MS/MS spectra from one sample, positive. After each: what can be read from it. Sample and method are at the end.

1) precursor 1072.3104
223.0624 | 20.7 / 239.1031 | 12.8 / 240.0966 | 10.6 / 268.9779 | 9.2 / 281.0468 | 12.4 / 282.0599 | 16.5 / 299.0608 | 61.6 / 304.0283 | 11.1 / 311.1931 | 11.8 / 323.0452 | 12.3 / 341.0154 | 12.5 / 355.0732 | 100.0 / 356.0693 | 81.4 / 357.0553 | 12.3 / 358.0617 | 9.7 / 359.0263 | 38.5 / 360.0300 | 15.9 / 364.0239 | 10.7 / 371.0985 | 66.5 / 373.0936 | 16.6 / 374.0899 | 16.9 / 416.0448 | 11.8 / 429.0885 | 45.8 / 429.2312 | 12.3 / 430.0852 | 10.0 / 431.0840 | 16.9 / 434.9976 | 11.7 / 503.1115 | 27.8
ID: Reads as siloxane background ion. This scan alone may not settle the call. Confidence 0.93. Retention time: 11.6 min.

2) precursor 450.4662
368.3882 | 100.0 <C24H50NO+ (C6H10 lost)> / 369.3908 | 28.4 / 370.3890 | 5.1 / 450.4674 | 21.6 <C30H60NO+ (precursor)>
ID: C30H60NO+; most likely C30H59NO as [M+H]+. No structure assigned. Class: Fatty Acyls. Confidence 0.80. Retention time: 11.6 min.

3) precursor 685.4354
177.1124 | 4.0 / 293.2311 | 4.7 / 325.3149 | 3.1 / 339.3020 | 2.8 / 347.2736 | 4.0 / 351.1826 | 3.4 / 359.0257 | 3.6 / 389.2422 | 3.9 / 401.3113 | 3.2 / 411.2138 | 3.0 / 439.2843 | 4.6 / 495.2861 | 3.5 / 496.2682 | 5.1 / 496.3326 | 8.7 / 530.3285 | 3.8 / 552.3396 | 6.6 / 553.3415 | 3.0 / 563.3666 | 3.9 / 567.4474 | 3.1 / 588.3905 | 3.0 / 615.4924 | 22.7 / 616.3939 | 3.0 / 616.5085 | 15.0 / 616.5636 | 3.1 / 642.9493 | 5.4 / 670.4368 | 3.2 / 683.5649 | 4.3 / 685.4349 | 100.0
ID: Ion formula probably C42H63NaO4P+. Another ion of the same compound would help confirm this. Retention time: 11.6 min.

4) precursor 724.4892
174.1362 | 6.8 / 198.8703 | 5.6 / 217.0774 | 6.8 / 228.1418 | 6.0 / 272.2291 | 6.0 / 287.1631 | 6.3 <C18H23O3+> / 288.2018 | 9.0 / 319.1523 | 6.6 / 341.9568 | 6.2 / 385.2233 | 5.6 / 401.2318 | 5.5 / 419.2115 | 11.5 / 439.2317 | 15.2 / 559.2753 | 5.8 / 561.4872 | 71.9 / 562.4880 | 25.0 / 564.4944 | 6.1 / 583.4683 | 100.0 <C36H64NaO4+ (C2H8NO4P lost)> / 584.4730 | 25.8 / 585.4796 | 13.6 / 587.5020 | 13.2 <C36H68NaO4+ (C2H4NO4P lost)> / 628.5818 | 6.2 / 655.5250 | 5.6 / 680.2834 | 7.6 / 681.4472 | 32.3 <C36H67NaO8P+ (C2H5N lost)> / 682.4442 | 13.0 <C35H66NNaO8P+ (C3H6 lost)> / 685.4705 | 9.3 / 721.4581 | 11.5
ID: C38H72NNaO8P+; most likely C38H72NO8P as [M+Na]+. No structure assigned. Class: Glycerophospholipids. Confidence 0.75. Retention time: 12.1 min.

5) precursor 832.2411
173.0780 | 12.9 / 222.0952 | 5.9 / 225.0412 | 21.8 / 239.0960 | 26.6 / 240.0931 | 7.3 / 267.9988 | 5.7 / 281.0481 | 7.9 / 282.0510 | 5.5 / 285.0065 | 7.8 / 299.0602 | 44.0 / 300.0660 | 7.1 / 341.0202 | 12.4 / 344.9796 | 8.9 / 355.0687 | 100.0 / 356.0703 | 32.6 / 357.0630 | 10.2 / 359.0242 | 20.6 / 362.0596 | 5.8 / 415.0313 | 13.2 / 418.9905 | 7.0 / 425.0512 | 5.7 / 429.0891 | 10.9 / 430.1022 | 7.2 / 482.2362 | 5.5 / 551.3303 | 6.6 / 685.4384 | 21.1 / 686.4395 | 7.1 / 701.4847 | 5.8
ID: Reads as siloxane background ion. This scan alone may not settle the call. Confidence 0.93. Retention time: 11.4 min.

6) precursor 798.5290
184.0720 | 8.1 / 200.9524 | 5.4 / 222.0155 | 9.3 <C6H9NO6P+> / 226.9489 | 20.5 / 326.8997 | 5.6 / 331.8969 | 6.1 / 354.8906 | 5.6 / 365.8044 | 5.9 / 423.9263 | 7.5 / 446.8224 | 5.3 / 456.8407 | 7.8 / 465.7810 | 7.9 / 472.9091 | 5.5 / 573.4955 | 9.2 / 580.7200 | 5.4 / 597.4913 | 15.5 <C42H63NO+•> / 598.4849 | 5.4 <C38H64NO4+> / 599.5049 | 100.0 / 599.6249 | 6.1 / 600.5056 | 54.2 / 601.5086 | 7.5 / 601.5366 | 7.6 / 619.4645 | 18.3 / 619.5007 | 12.4 / 668.7560 | 6.0 / 715.4160 | 6.0 / 743.4661 | 13.1 / 796.5608 | 5.6
ID: Ion formula probably C43H77NO10P+. This scan alone may not settle the call. Confidence 0.72. Retention time: 12.1 min.

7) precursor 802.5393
184.0740 | 10.3 / 185.9976 | 8.6 / 207.9996 | 25.5 / 226.9512 | 26.4 / 263.2378 | 9.7 <C18H31O+> / 264.9207 | 6.6 / 362.9284 | 9.0 / 461.2121 | 8.9 / 589.5190 | 16.6 / 597.4814 | 27.4 / 599.5031 | 42.3 / 600.4995 | 31.7 <C38H66NO4+> / 601.5161 | 21.1 / 605.5466 | 7.8 <C37H74NaO4+ (C7H4NO4P lost)> / 619.4693 | 100.0 / 620.4688 | 18.3 / 621.4860 | 11.9 / 705.4312 | 8.2 / 715.4217 | 10.4 / 717.4562 | 12.9 / 718.4470 | 12.9 / 719.4684 | 6.6 / 743.4529 | 42.5 / 744.4684 | 22.1 <C41H70NaO8P+•> / 745.4914 | 6.3 / 765.4894 | 6.7 / 769.5065 | 6.2 / 802.5373 | 20.6 <C44H78NNaO8P+ (precursor)>
ID: Tentatively the lipid PC 36:5 (C44H78NO8P, [M+Na]+). This scan alone may not settle the call. Confidence 0.68. Retention time: 12.1 min.

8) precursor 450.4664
366.1900 | 5.4 / 368.3883 | 100.0 <C24H50NO+ (C6H10 lost)> / 369.3907 | 33.1 / 370.3983 | 4.0
ID: C30H60NO+; most likely C30H59NO as [M+H]+. No structure assigned. Class: Fatty Acyls. This scan alone may not settle the call. Confidence 0.75. Retention time: 11.5 min.

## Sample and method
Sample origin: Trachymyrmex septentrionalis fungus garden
MS platform: maXis
Study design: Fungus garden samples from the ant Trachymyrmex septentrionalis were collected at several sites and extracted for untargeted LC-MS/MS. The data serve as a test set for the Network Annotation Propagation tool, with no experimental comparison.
Sample metadata: material: fungus garden; extract: dichloromethane/methanol; method: C18 reversed phase, ESI, maXis Q-TOF
Dataset: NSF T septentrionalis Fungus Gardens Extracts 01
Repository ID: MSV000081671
